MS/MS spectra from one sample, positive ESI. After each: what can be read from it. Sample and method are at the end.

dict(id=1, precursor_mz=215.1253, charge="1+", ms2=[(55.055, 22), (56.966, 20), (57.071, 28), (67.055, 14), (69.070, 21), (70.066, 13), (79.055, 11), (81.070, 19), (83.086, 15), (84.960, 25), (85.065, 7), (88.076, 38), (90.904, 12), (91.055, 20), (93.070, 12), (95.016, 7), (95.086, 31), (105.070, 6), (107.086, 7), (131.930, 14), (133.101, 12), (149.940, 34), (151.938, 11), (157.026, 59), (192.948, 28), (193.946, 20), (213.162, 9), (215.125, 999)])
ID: Small ions: 70.066 C4H8N+, 57.071 C4H9+. RT = 2.2 min

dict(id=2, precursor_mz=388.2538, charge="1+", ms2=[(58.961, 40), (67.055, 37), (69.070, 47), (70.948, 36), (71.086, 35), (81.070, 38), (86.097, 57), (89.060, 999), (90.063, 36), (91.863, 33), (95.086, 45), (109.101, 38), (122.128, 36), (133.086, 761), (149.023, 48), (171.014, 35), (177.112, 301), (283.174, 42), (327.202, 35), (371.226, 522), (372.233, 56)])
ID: Likely Octaethylene glycol, OCCOCCOCCOCCOCCOCCOCCOCCO (C16H34O9, [M+NH4]+). Confidence 0.89. RT = 2.2 min.
Chance of each structure for C16H34O9 [M+NH4]+: Octaethylene glycol, OCCOCCOCCOCCOCCOCCOCCOCCO: 89%; none of these: 11%

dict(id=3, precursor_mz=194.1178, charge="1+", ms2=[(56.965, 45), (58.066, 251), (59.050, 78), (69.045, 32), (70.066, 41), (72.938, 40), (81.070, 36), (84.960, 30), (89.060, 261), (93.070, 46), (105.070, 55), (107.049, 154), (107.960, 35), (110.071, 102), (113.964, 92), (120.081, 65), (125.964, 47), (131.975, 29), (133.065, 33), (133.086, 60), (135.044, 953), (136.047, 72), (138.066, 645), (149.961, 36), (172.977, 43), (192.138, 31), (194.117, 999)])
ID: Mass differences fit C3H9N to 135.044. Ion formula C11H16NO2+; adduct and structure open. A better scan would help confirm this. Confidence 0.95. RT = 2.3 min

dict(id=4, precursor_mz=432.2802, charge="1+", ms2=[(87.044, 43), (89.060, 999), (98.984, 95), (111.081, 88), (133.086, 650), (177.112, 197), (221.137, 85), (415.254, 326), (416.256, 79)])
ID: Mass differences fit NH3 to 415.254. Likely Nonaethylene glycol, OCCOCCOCCOCCOCCOCCOCCOCCOCCO (C18H38O10, [M+NH4]+). Confidence 0.87. RT = 2.3 min.
Chance of each structure for C18H38O10 [M+NH4]+: Nonaethylene glycol, OCCOCCOCCOCCOCCOCCOCCOCCOCCO: 87%; none of these: 13%

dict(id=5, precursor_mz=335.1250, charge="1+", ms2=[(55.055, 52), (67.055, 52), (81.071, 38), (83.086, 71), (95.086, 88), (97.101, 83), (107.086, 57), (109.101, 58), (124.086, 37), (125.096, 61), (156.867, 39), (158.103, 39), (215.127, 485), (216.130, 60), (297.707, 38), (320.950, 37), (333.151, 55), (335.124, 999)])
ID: Ion formula C19H20NaO4+; adduct and structure open. This ion alone may not settle the call. RT = 2.3 min

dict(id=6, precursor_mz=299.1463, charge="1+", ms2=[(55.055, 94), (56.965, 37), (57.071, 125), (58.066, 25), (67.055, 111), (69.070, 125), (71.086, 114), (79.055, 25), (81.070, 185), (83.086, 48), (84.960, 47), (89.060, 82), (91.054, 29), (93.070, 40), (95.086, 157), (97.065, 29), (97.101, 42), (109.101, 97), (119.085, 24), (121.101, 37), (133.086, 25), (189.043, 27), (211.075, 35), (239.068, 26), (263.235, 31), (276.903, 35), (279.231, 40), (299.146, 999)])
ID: C13H24NaO6+; most likely C13H24O6 as [M+Na]+. No structure assigned. This ion alone may not settle the call. Confidence 0.88. RT = 2.3 min

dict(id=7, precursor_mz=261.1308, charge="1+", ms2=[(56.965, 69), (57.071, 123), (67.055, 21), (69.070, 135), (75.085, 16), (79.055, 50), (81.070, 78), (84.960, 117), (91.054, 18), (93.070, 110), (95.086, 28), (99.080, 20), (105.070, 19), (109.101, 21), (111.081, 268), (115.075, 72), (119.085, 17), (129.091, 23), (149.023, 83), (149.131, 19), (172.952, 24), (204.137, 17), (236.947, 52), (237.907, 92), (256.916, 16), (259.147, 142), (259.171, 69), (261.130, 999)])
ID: C10H22NaO6+; most likely C10H22O6 as [M+Na]+. No structure assigned. This ion alone may not settle the call. Confidence 0.86. RT = 2.3 min

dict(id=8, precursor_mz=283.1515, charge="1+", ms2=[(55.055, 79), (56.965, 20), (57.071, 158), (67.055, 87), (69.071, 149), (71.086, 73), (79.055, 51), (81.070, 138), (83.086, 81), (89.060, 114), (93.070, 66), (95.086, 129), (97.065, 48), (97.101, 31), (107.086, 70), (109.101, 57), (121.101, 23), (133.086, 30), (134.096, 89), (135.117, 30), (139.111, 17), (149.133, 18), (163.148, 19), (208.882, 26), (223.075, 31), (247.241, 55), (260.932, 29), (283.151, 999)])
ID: Tentative composition C13H24NaO5+. This ion alone may not settle the call. Confidence 0.72. RT = 2.3 min

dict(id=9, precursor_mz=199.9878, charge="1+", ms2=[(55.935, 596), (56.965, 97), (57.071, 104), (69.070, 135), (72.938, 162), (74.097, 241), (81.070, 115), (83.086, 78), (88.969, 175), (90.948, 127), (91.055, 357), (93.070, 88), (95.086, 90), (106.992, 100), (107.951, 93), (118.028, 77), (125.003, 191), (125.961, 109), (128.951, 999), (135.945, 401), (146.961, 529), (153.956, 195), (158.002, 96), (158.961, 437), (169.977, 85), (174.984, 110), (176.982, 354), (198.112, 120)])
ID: Likely inorganic or metal-containing ion. Confidence 0.80. RT = 2.3 min

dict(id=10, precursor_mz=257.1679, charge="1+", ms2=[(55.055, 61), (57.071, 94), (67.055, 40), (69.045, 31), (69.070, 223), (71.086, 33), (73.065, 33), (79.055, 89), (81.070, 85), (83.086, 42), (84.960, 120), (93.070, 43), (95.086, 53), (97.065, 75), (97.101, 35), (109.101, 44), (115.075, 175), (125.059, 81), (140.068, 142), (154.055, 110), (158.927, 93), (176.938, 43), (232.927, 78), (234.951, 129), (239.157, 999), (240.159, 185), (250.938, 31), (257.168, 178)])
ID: Mass differences fit H2O to 239.157. Small ions: 97.065 C6H9O+, 95.086 C7H11+, 81.070 C6H9+, 79.055 C6H7+, 69.070 C5H9+, 57.071 C4H9+, 55.055 C4H7+. Candidate ion formulas, none certain: C13H25N2OS+ 0.55. The first would be C13H24N2OS as [M+H]+. RT = 2.3 min

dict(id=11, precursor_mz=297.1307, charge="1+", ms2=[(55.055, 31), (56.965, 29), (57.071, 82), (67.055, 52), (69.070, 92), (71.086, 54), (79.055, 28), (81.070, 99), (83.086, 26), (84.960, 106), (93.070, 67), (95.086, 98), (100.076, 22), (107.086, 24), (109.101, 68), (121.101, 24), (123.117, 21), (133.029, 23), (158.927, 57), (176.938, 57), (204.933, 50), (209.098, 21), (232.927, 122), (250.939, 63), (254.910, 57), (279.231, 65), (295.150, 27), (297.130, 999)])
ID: Ion formula C13H22NaO6+; adduct and structure open. This ion alone may not settle the call. Confidence 0.95. RT = 2.3 min

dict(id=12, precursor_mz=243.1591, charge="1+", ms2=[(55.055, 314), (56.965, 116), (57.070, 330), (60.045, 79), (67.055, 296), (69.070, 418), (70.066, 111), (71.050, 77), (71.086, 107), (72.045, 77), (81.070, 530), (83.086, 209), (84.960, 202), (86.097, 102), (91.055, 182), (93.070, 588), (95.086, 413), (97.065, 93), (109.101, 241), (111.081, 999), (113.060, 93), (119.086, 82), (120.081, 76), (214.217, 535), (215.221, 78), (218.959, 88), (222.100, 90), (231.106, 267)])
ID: Small ions: 111.081 C7H11O+, 109.101 C8H13+, 95.086 C7H11+, 93.070 C7H9+, 81.070 C6H9+, 69.070 C5H9+, 67.055 C5H7+, 57.070 C4H9+. RT = 2.3 min

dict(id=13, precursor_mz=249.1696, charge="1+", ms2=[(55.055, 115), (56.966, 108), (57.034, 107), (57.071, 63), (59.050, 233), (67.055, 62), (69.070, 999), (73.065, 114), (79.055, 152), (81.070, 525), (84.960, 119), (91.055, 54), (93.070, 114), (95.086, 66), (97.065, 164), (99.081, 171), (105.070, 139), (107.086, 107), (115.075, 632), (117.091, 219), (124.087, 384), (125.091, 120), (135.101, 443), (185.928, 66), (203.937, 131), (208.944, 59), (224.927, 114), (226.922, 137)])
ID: Tentative composition C12H25O5+. Confidence 0.63. RT = 2.3 min

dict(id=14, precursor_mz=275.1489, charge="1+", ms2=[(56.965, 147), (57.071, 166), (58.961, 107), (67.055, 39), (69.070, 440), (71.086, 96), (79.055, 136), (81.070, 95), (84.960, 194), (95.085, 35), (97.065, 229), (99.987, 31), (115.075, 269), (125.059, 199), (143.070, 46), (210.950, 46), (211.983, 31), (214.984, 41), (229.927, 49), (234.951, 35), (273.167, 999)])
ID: Tentative composition C13H23O6+. RT = 2.3 min

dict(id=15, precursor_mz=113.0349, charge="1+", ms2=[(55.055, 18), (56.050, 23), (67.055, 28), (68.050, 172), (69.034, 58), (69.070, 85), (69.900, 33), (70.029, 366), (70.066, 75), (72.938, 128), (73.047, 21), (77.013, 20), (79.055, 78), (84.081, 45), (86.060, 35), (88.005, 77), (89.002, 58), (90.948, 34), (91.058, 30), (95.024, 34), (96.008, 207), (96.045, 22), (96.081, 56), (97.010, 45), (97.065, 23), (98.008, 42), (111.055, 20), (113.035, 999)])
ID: Mass differences fit NH3 to 96.008, HNCO to 70.029. [M+H]+ of C4H4N2O2; best candidate, uncertain: Uracil, O=c1cc[nH]c(=O)[nH]1. RT = 2.4 min

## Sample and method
MS platform: Q Exactive Plus
Run type: pooled QC
Method: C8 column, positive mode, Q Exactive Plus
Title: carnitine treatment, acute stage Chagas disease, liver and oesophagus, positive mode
